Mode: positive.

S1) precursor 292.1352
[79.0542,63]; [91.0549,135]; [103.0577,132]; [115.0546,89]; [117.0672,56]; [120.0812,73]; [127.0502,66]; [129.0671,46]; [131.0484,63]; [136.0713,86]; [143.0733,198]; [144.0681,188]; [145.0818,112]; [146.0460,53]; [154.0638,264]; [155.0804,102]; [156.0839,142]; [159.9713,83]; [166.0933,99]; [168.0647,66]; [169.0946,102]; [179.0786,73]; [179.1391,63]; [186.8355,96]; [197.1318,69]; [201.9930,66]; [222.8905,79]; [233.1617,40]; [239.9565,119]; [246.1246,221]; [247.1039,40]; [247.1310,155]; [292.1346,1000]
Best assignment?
Best ion formula, uncertain: C19H18NO2+. This scan alone may not settle the call. Eluted at 4.2 min.

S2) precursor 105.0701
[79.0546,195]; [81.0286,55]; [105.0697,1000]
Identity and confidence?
Best ion formula, uncertain: C8H9+. This scan alone may not settle the call. Eluted at 4.9 min.

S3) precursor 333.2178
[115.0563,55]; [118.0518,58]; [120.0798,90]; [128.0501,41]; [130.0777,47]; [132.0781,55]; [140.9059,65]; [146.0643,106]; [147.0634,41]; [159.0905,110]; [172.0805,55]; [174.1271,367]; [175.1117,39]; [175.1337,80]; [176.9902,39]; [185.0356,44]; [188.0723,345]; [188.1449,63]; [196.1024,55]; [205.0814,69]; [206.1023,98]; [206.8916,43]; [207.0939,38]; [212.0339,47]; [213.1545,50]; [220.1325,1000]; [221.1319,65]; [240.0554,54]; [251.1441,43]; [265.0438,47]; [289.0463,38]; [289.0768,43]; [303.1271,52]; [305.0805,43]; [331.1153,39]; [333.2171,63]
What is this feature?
Ion C19H29N2O3+, likely [M+H]+ of C19H28N2O3; structure open. This scan alone may not settle the call. Eluted at 3.8 min.

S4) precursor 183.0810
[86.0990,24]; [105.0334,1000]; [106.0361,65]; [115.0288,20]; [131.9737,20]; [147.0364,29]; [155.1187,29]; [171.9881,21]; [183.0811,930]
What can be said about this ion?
Neutral losses: C6H6 to 105.0334. [M+H]+ of C13H10O, probably Benzophenone, O=C(c1ccccc1)c1ccccc1. This scan alone may not settle the call. Eluted at 3.9 min.
Candidates for C13H10O [M+H]+, with the chance of each: Benzophenone, O=C(c1ccccc1)c1ccccc1: 87% | something else: 13%

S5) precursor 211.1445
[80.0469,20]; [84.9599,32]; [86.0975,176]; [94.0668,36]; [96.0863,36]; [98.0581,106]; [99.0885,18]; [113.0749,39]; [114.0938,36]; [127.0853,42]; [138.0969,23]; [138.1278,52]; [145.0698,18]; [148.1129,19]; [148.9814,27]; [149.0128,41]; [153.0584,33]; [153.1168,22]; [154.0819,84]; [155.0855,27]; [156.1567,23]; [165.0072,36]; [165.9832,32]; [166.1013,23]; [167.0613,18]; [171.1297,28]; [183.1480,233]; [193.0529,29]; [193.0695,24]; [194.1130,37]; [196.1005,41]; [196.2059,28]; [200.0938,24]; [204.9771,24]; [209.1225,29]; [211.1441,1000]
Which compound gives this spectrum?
Neutral losses: CO to 183.1480. The ion is C11H19N2O2+. Eluted at 3.9 min.

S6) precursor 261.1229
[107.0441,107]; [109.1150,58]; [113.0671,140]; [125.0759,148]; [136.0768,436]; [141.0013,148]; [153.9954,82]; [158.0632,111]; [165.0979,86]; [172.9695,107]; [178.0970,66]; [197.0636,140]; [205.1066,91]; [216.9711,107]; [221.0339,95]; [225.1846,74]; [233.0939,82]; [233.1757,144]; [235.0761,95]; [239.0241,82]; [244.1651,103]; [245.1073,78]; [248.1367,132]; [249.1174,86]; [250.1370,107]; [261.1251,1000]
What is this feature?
The ion is C14H17N2O3+. This scan alone may not settle the call. Eluted at 4.3 min.

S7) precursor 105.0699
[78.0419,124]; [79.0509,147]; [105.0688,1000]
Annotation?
The ion is C8H9+. This scan alone may not settle the call. Eluted at 3.8 min.

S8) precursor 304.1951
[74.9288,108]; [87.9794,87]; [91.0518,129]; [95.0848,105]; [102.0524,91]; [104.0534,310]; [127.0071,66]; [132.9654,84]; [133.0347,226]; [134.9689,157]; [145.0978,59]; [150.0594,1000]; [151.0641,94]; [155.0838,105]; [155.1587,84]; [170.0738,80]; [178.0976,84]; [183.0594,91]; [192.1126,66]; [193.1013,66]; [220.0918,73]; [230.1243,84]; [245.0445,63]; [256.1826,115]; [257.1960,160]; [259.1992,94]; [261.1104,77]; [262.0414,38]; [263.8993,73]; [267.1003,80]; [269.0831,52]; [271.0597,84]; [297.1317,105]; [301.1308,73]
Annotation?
[M+H]+ of C15H29NO3S; probably 2-(decanoylamino)-4-methylsulfanylbutanoic acid, CCCCCCCCCC(=O)NC(CCSC)C(=O)O or a near isomer. Eluted at 4.2 min.
Candidates for C15H29NO3S [M+H]+, with the chance of each: 2-(decanoylamino)-4-methylsulfanylbutanoic acid, CCCCCCCCCC(=O)NC(CCSC)C(=O)O: 43% | something else: 57%

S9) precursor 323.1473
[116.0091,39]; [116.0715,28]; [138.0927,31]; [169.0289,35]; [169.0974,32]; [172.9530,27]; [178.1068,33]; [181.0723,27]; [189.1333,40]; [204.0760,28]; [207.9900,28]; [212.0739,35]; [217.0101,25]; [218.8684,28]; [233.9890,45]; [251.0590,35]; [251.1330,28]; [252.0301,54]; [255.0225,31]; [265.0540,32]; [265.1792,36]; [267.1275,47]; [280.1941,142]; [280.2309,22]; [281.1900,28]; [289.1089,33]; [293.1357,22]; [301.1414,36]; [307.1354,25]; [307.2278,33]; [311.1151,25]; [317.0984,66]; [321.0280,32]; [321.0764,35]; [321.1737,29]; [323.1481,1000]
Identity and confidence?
Neutral losses: CH2O to 293.1357. Best ion formula, uncertain: C15H24NaO6+. Another ion of the same compound would help confirm this. Eluted at 3.8 min.

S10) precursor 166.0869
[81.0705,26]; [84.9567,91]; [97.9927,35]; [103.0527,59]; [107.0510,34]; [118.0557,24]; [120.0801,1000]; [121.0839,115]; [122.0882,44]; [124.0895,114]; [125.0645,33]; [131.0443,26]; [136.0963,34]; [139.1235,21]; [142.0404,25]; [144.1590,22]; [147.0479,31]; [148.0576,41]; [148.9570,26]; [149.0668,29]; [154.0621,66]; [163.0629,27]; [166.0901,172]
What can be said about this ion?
The ion is C9H12NO2+. This scan alone may not settle the call. Eluted at 4.4 min.
Candidates, with the chance of each: Cinnamic acid, O=C(O)C=Cc1ccccc1 as [M+NH4]+: 30% | Phenylalanine, NC(Cc1ccccc1)C(=O)O as [M+H]+: 8% | something else: 62%

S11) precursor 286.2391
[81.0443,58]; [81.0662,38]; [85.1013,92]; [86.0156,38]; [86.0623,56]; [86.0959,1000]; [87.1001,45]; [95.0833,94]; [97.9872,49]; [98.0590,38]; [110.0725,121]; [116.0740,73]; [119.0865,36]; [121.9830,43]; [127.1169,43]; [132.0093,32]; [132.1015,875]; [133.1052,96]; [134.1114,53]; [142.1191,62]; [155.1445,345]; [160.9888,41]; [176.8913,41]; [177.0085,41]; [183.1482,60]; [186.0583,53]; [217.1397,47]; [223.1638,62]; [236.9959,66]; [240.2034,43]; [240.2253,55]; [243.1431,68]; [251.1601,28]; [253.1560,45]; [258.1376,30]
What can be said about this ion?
Ion C16H32NO3+, likely [M+H]+ of C16H31NO3; structure open. This scan alone may not settle the call. Eluted at 4.5 min.
Candidates for C16H31NO3 [M+H]+, with the chance of each: Leu-C10:0, CCCCCCCCCC(=O)NC(CC(C)C)C(=O)O: 7% | 2-(decanoylamino)-3-methylpentanoic acid, CCCCCCCCCC(=O)NC(C(=O)O)C(C)CC (in silico): 4% | 2-(decanoylamino)hexanoic acid, CCCCCCCCCC(=O)NC(CCCC)C(=O)O: 3% | something else: 86%

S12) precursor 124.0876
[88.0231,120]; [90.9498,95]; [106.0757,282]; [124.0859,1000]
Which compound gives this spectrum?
The ion is C6H10N3+. This scan alone may not settle the call. Eluted at 5.3 min.

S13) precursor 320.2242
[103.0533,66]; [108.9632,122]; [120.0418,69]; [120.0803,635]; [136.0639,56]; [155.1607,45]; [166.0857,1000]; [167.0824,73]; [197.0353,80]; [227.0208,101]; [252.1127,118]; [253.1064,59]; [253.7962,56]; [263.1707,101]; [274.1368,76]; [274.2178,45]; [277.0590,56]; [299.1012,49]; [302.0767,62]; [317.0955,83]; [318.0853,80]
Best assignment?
Tentatively Phe-C10:0, CCCCCCCCCC(=O)NC(Cc1ccccc1)C(=O)O or a related isomer (C19H29NO3, [M+H]+). Eluted at 4.6 min.
Candidates for C19H29NO3 [M+H]+, with the chance of each: Phe-C10:0, CCCCCCCCCC(=O)NC(Cc1ccccc1)C(=O)O: 25% | 2-(3,7-dimethyloctanoylamino)-3-phenylpropanoic acid, CC(C)CCCC(C)CC(=O)NC(Cc1ccccc1)C(=O)O: 6% | something else: 69%

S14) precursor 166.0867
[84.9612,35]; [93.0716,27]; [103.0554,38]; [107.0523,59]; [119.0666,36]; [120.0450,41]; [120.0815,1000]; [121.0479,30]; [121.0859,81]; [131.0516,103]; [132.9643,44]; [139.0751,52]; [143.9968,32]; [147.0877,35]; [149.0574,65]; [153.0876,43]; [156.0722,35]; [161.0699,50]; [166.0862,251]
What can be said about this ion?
Neutral losses: CH2O2 to 120.0815. Best ion formula, uncertain: C9H12NO2+. This scan alone may not settle the call. Eluted at 4.8 min.
Candidates, with the chance of each: Cinnamic acid, O=C(O)C=Cc1ccccc1 as [M+NH4]+: 24% | Phenylalanine, NC(Cc1ccccc1)C(=O)O as [M+H]+: 6% | something else: 70%

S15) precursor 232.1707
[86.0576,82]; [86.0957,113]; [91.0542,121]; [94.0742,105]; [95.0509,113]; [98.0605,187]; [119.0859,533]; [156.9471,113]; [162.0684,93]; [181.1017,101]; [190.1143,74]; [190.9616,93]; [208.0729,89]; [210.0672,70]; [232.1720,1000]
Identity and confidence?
Fragments: 119.0859 C9H11+, 98.0605 C5H8NO+, 91.0542 C7H7+, 86.0957 C5H12N+. Ion C15H22NO+, likely [M+H]+ of C15H21NO; structure open. Eluted at 3.8 min.

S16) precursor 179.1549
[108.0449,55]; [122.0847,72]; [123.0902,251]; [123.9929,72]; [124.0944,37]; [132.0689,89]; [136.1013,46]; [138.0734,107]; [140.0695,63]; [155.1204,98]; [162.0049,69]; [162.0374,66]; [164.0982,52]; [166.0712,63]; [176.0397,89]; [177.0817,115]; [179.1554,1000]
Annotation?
Best ion formula, uncertain: C11H19N2+. This scan alone may not settle the call. Eluted at 3.7 min.

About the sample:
Species named by the depositors: Escherichia coli
MS platform: maXis 4G
Medium: tryptic soy broth
Material: culture supernatant
Extract: solid-phase extraction, methanol eluate
Dataset: AMG Bloom Attack
MassIVE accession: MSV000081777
